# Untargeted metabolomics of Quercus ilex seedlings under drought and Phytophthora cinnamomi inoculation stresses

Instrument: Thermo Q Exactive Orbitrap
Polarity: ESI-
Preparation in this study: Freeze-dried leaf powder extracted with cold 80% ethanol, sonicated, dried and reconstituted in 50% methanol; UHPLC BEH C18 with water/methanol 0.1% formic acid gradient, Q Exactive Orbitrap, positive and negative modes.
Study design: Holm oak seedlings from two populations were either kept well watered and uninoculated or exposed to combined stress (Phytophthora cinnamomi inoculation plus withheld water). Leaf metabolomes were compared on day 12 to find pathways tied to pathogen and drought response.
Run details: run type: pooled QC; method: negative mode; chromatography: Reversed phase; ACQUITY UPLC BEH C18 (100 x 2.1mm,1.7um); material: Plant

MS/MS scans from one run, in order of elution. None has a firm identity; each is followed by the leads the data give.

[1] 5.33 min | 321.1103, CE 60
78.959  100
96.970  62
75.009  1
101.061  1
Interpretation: Likely formula C13H23O7P ([M-H]-, ion C13H22O7P-). Estimated probability 0.78.
Peaks:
m/z 96.970 H2O4P-
m/z 78.959 O3P-

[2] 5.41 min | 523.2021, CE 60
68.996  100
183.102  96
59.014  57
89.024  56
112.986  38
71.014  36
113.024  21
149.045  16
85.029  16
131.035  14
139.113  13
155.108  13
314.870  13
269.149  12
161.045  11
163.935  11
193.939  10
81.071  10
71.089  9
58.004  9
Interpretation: Likely formula C21H34O12 ([M+HCOO]-, ion C22H35O14-). Estimated probability 0.91.
Ranked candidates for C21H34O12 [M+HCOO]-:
CC(C)(O)C1CC=C(C(=O)OC2OC(COC3OCC(O)C(O)C3O)C(O)C(O)C2O)CC1: 0.11
C=CC(C)(O)CCC=C(C)C(=O)OC1OC(COC2OCC(O)C(O)C2O)C(O)C(O)C1O (in silico): 0.03
other: 0.86
Peaks:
m/z 183.102 C10H15O3-
m/z 161.045 C6H9O5-
m/z 155.108 C9H15O2-
m/z 149.045 C5H9O5-
m/z 139.113 C9H15O-
m/z 131.035 C5H7O4-
m/z 113.024 C5H5O3-
m/z 89.024 C3H5O3-
m/z 85.029 C4H5O2-
m/z 81.071 C6H9-
m/z 71.014 C3H3O2-
m/z 59.014 C2H3O2-

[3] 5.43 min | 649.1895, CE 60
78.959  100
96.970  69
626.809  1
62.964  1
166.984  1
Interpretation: Candidate ion formulas, none certain: C27H38O16P- (89% of fragment height). If right, neutral C27H39O16P, [M-H]-. Under C27H38O16P-: fragment formulas: 96.970 H2O4P-, 78.959 O3P-. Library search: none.

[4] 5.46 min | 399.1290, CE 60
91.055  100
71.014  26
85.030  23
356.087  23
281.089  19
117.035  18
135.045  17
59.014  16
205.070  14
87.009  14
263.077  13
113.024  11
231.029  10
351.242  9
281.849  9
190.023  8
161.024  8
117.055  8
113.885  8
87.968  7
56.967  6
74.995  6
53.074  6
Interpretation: Likely formula C18H24O10 ([M-H]-, ion C18H23O10-). Estimated probability 0.82.
Peaks:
m/z 263.077 C10H15O8- (loss of C8H8O2)
m/z 161.024 C9H5O3-
m/z 135.045 C8H7O2-
m/z 117.055 C5H9O3-
m/z 117.035 C8H5O-
m/z 113.024 C5H5O3-
m/z 91.055 C7H7-
m/z 87.009 C3H3O3-
m/z 85.030 C4H5O2-
m/z 71.014 C3H3O2-
m/z 59.014 C2H3O2-

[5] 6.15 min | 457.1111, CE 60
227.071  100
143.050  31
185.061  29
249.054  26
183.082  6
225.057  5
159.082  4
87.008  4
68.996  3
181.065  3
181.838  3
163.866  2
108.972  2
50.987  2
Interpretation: [M-H+HCOONa]- of C20H22O8; probably Piceid, OCC1OC(Oc2cc(O)cc(C=Cc3ccc(O)cc3)c2)C(O)C(O)C1O or a near isomer. Another ion of the same compound would help confirm this. Estimated probability 0.71.
Peaks:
m/z 249.054 C14H10NaO3-
m/z 227.071 C14H11O3-
m/z 225.057 C14H9O3-
m/z 185.061 C12H9O2-
m/z 183.082 C13H11O-
m/z 143.050 C10H7O-

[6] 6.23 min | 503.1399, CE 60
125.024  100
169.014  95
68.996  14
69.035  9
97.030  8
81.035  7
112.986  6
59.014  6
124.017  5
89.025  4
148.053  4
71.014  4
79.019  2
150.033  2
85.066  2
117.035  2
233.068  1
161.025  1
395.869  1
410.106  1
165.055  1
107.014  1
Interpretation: Likely formula C21H28O14 ([M-H]-, ion C21H27O14-). Estimated probability 0.83.
Peaks:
m/z 169.014 C7H5O5-
m/z 125.024 C6H5O3-
m/z 97.030 C5H5O2-
m/z 89.025 C3H5O3-
m/z 81.035 C5H5O-
m/z 69.035 C4H5O-
m/z 59.014 C2H3O2-

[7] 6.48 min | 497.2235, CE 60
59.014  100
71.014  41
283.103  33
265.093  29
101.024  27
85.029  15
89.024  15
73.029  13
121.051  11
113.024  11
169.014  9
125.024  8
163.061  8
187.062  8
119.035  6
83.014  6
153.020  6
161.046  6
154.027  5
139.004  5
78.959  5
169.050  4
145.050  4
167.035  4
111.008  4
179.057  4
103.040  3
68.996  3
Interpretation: Likely formula C20H36O11 ([M+HCOO]-, ion C21H37O13-). Estimated probability 0.82.
Peaks:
m/z 283.103 C10H19O9-
m/z 265.093 C10H17O8-
m/z 187.062 C8H11O5-
m/z 169.050 C8H9O4-
m/z 169.014 C7H5O5-
m/z 163.061 C6H11O5-
m/z 161.046 C6H9O5-
m/z 153.020 C7H5O4-
m/z 125.024 C6H5O3-
m/z 121.051 C4H9O4-
m/z 119.035 C4H7O4-
m/z 113.024 C5H5O3-
m/z 101.024 C4H5O3-
m/z 89.024 C3H5O3-
m/z 85.029 C4H5O2-
m/z 83.014 C4H3O2-
m/z 73.029 C3H5O2-
m/z 71.014 C3H3O2-
m/z 59.014 C2H3O2-

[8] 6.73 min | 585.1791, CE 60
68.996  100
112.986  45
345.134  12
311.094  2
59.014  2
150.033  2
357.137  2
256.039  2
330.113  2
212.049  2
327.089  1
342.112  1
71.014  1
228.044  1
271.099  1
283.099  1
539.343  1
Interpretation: Best ion formula, uncertain: C24H34NaO15-. Another ion of the same compound would help confirm this. Estimated probability 0.88.
Peaks:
m/z 345.134 C19H21O6-
m/z 112.986 C2H2NaO4-
m/z 68.996 CH2NaO2-

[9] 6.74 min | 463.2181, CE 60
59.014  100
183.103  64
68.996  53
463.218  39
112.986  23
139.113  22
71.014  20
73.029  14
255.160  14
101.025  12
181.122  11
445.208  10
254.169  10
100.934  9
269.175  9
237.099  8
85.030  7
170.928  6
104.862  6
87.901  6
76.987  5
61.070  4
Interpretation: Best ion formula, uncertain: C21H35O11-. Estimated probability 0.65.
Peaks:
m/z 463.218 C21H35O11- precursor
m/z 445.208 C21H33O10- (loss of H2O)
m/z 269.175 C15H25O4- (loss of C6H10O7)
m/z 255.160 C14H23O4-
m/z 237.099 C9H17O7-
m/z 183.103 C10H15O3-
m/z 139.113 C9H15O-
m/z 101.025 C4H5O3-
m/z 85.030 C4H5O2-
m/z 73.029 C3H5O2-
m/z 71.014 C3H3O2-
m/z 59.014 C2H3O2-

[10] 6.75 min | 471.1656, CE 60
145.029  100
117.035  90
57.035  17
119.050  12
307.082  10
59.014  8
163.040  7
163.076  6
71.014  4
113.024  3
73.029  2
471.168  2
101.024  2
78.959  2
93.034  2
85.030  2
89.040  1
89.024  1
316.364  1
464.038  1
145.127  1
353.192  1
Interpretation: Tentatively CC(=O)CCc1ccc(OC2OC(COC(=O)C=Cc3ccc(O)cc3)C(O)C(O)C2O)cc1 or a related isomer (C25H28O9, [M-H]-). Estimated probability 0.51.
Ranked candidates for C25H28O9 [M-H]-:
CC(=O)CCc1ccc(OC2OC(COC(=O)C=Cc3ccc(O)cc3)C(O)C(O)C2O)cc1: 0.36
CC(=O)CCc1ccc(OC2OC(CO)C(O)C(O)C2OC(=O)C=Cc2ccc(O)cc2)cc1: 0.19
other: 0.45
Peaks:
m/z 471.168 C25H27O9- precursor
m/z 307.082 C15H15O7- (loss of C10H12O2)
m/z 163.076 C10H11O2-
m/z 163.040 C9H7O3-
m/z 145.029 C9H5O2-
m/z 119.050 C8H7O-
m/z 117.035 C8H5O-
m/z 59.014 C2H3O2-
m/z 57.035 C3H5O-

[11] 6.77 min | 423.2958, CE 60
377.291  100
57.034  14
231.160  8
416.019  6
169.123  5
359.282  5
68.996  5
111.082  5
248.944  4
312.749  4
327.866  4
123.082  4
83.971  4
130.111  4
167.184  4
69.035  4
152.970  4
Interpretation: Best ion formula, uncertain: C21H43O8-. Estimated probability 0.75.
Peaks:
m/z 377.291 C20H41O6- (loss of CH2O2)
m/z 231.160 C12H23O4- (loss of C9H20O4)
m/z 169.123 C10H17O2-
m/z 123.082 C8H11O-
m/z 111.082 C7H11O-
m/z 57.034 C3H5O-

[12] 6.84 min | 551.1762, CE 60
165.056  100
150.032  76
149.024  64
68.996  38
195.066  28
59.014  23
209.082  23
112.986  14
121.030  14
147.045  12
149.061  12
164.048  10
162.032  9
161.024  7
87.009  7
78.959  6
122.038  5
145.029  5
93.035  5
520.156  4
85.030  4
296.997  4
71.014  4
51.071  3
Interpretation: Best ion formula, uncertain: C26H31O13-. Estimated probability 0.76.
Peaks:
m/z 209.082 C11H13O4-
m/z 195.066 C10H11O4-
m/z 165.056 C9H9O3-
m/z 161.024 C9H5O3-
m/z 150.032 C8H6O3-•
m/z 149.061 C9H9O2-
m/z 149.024 C8H5O3-
m/z 147.045 C9H7O2-
m/z 145.029 C9H5O2-
m/z 121.030 C7H5O2-
m/z 93.035 C6H5O-
m/z 87.009 C3H3O3-
m/z 85.030 C4H5O2-
m/z 59.014 C2H3O2-

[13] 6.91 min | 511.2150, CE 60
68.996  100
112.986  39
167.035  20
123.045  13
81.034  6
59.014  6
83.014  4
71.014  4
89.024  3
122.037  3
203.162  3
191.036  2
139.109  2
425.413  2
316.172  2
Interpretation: Best ion formula, uncertain: C23H36NaO11-. Another ion of the same compound would help confirm this. Estimated probability 0.55.
Peaks:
m/z 167.035 C8H7O4-
m/z 123.045 C7H7O2-
m/z 112.986 C2H2NaO4-
m/z 81.034 C5H5O-
m/z 68.996 CH2NaO2-
m/z 59.014 C2H3O2-

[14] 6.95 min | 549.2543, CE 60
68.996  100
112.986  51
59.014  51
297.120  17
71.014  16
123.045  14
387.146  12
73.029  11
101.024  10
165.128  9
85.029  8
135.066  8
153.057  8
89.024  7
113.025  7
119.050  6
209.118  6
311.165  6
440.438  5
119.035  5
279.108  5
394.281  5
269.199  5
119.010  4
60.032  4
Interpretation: Likely formula C25H42O13 ([M-H]-, ion C25H41O13-). Much of the strong signal is not assigned to this ion.

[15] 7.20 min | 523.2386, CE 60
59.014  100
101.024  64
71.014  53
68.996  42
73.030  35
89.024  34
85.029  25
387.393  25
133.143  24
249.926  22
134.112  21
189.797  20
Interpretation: Best ion formula, uncertain: C23H39O13-. Estimated probability 0.74.
Peaks:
m/z 101.024 C4H5O3-
m/z 89.024 C3H5O3-
m/z 85.029 C4H5O2-
m/z 73.030 C3H5O2-
m/z 71.014 C3H3O2-
m/z 59.014 C2H3O2-

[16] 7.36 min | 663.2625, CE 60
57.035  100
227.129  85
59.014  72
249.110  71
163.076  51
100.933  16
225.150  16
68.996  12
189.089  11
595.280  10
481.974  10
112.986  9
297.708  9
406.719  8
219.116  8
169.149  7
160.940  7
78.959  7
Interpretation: Best ion formula, uncertain: C31H44NaO14-. Another ion of the same compound would help confirm this. Estimated probability 0.75.
Peaks:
m/z 249.110 C12H18NaO4-
m/z 227.129 C12H19O4-
m/z 225.150 C13H21O3-
m/z 189.089 C10H14NaO2-
m/z 163.076 C10H11O2-
m/z 112.986 C2H2NaO4-
m/z 68.996 CH2NaO2-
m/z 59.014 C2H3O2-
m/z 57.035 C3H5O-

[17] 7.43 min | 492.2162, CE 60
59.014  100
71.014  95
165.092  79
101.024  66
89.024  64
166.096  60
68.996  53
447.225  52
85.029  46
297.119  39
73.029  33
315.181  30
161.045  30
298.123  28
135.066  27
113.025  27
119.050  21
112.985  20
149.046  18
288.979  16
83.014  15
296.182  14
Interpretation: Likely formula C22H36O12 ([M-H]-, ion C22H35O12-). What was isolated is the M+1 isotope of that ion. Estimated probability 0.84.

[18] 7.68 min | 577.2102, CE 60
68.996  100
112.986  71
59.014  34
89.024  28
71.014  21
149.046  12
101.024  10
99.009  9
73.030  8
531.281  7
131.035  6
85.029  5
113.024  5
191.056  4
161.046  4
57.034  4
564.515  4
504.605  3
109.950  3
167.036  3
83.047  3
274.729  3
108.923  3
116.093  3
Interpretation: By mass alone: 149.046 C5H9O5-, 131.035 C5H7O4-, 113.024 C5H5O3-, 101.024 C4H5O3-, 99.009 C4H3O3-, 89.024 C3H5O3-, 85.029 C4H5O2-, 73.030 C3H5O2-, 71.014 C3H3O2-, 59.014 C2H3O2-. Commonly read as 89.024 (lactate), though other structures fit. No formula scored well. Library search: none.

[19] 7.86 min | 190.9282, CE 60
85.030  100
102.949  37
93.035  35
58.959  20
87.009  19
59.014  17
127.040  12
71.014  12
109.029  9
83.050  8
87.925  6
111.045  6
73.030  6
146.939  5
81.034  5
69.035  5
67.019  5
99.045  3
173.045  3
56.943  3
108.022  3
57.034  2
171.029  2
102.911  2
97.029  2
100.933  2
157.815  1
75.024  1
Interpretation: Reads as inorganic or metal-containing ion. A better scan would help confirm this. Estimated probability 0.78. The spectrum may be mixed.
